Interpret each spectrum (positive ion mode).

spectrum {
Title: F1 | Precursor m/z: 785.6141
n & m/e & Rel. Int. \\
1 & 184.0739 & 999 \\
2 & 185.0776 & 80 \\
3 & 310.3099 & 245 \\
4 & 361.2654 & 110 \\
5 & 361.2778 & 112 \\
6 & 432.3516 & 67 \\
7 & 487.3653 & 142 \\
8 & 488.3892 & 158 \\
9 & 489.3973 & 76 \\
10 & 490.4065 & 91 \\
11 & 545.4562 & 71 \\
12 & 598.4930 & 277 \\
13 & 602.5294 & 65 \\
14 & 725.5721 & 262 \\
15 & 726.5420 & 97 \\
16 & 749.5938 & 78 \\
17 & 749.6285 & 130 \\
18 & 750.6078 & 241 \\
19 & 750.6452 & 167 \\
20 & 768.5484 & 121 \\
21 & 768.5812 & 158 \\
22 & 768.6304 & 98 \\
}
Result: Likely the lipid PC O-36:4 (C44H82NO7P, [M+NH4]+). Eluted at 539 s.
Assigned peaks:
  184.0739: C5H15NO4P+
  310.3099: C20H40NO+
  488.3892: C27H55NO4P+
  489.3973: C31H53O4+
  725.5721: C42H80NO6P+•
  726.5420: C41H77NO7P+
  749.5938: C44H82N2O5P+

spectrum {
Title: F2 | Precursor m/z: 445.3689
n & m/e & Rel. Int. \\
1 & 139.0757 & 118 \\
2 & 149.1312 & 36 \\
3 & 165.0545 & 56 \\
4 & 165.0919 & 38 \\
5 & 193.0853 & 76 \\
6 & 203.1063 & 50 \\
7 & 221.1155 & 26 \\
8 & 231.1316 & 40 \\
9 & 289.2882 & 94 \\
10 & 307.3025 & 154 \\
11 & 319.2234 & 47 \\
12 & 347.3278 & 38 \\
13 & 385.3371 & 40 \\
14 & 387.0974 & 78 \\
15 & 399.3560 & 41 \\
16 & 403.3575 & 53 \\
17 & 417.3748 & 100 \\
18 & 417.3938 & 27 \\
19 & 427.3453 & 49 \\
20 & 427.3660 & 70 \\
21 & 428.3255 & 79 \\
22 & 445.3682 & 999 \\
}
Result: Mass differences fit CO to 417.3748. Eluted at 540 s.

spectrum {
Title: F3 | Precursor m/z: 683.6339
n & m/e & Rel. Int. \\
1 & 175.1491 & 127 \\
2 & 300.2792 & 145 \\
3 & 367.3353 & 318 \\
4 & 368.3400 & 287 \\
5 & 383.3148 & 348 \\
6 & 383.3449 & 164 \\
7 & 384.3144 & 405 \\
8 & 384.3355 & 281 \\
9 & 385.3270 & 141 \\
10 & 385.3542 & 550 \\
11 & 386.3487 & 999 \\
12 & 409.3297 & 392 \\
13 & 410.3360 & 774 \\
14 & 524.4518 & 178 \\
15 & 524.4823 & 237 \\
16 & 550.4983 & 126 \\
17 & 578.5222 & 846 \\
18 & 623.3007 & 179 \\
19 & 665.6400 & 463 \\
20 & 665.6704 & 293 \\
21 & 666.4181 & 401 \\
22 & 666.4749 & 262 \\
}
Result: Ion formula probably C41H83N2O5+. This ion alone may not settle the call. Eluted at 538 s.

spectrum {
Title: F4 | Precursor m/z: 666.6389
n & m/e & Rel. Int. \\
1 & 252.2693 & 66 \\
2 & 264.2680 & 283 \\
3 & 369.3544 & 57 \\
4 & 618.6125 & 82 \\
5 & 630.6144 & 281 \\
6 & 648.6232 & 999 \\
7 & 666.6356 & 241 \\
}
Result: Ion formula probably C42H84NO4+. The call may need more than this one scan. Eluted at 525 s.

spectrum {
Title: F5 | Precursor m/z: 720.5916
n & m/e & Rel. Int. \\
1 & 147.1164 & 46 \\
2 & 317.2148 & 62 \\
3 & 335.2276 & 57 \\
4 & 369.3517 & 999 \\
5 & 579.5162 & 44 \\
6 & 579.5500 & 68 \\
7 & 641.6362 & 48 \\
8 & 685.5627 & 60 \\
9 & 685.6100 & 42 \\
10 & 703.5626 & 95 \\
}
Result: [M+NH4]+ of C47H74O4; best candidate, uncertain: CCCCCC(O)C=CC1C(=O)C=CC1CC=CCCCC(=O)OC1CCC2(C)C(=CCC3C2CCC2(C)C(C(C)CCCC(C)C)CCC32)C1. Class: Steroids and steroid derivatives. Eluted at 559 s.
Possible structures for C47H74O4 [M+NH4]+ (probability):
  CCCCCC(O)C=CC1C(=O)C=CC1CC=CCCCC(=O)OC1CCC2(C)C(=CCC3C2CCC2(C)C(C(C)CCCC(C)C)CCC32)C1, p=59%
  something else, p=41%
Assigned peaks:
  147.1164: C11H15+
  369.3517: C27H45+
  579.5162: C40H67O2+
  579.5500: C41H71O+
  703.5626: C47H75O4+

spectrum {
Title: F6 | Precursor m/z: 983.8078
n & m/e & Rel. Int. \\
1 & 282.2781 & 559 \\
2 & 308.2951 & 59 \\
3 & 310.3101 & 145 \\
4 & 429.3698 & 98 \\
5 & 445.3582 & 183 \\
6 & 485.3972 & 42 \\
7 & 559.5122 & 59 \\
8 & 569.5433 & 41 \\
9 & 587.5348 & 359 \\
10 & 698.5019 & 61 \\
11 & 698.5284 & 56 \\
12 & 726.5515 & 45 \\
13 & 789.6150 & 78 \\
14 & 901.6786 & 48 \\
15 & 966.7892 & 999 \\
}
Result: Ion formula probably C57H112N2O8P+. Eluted at 521 s.
Possible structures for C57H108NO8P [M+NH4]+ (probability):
  CCCCCC=CCC=CCC=CCCCCCCC(=O)OC(COCCCCCCCCCCCCCCCC)COP(=O)(O)OCCNC(=O)CCCCCCCCCCCCCCC, p=6%
  CCCCCC=CCC=CCC=CCCCCCCCCC(=O)OC(COCCCCCCCCCCCCCC)COP(=O)(O)OCCNC(=O)CCCCCCCCCCCCCCC, p=6%
  CCCCCC=CCC=CCC=CCCCCC(=O)OC(COCCCCCCCCCCCCCCCCCC)COP(=O)(O)OCCNC(=O)CCCCCCCCCCCCCCC, p=5%
  something else, p=83%
Assigned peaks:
  282.2781: C18H36NO+
  308.2951: C20H38NO+
  310.3101: C20H40NO+
  429.3698: C24H49N2O4+
  789.6150: C43H86N2O8P+
  966.7892: C57H109NO8P+

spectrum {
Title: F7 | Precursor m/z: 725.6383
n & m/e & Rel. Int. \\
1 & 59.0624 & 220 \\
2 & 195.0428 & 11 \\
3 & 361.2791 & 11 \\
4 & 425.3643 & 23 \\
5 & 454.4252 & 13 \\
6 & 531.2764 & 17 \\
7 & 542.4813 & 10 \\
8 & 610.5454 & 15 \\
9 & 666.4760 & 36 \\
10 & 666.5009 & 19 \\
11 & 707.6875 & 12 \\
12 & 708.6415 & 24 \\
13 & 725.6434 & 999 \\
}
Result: Ion formula C43H85N2O6+; adduct and structure open. This ion alone may not settle the call. Eluted at 554 s.

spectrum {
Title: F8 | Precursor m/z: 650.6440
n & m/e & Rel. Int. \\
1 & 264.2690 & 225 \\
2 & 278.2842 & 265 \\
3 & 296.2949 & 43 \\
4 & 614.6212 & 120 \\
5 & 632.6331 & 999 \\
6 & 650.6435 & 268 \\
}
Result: Tentatively the lipid Cer 42:1;O2 (C42H83NO3, [M+H]+). Eluted at 532 s.
Assigned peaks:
  264.2690: C18H34N+
  278.2842: C19H36N+
  296.2949: C19H38NO+
  614.6212: C42H80NO+
  632.6331: C42H82NO2+
  650.6435: C42H84NO3+ precursor

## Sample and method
Sample origin: Homo sapiens
Run details: time: about 3 weeks, before tenth ECT; method: QTOF positive mode; clinical group: treatment-resistant depression; treatment: electroconvulsive therapy; material: blood plasma
Title: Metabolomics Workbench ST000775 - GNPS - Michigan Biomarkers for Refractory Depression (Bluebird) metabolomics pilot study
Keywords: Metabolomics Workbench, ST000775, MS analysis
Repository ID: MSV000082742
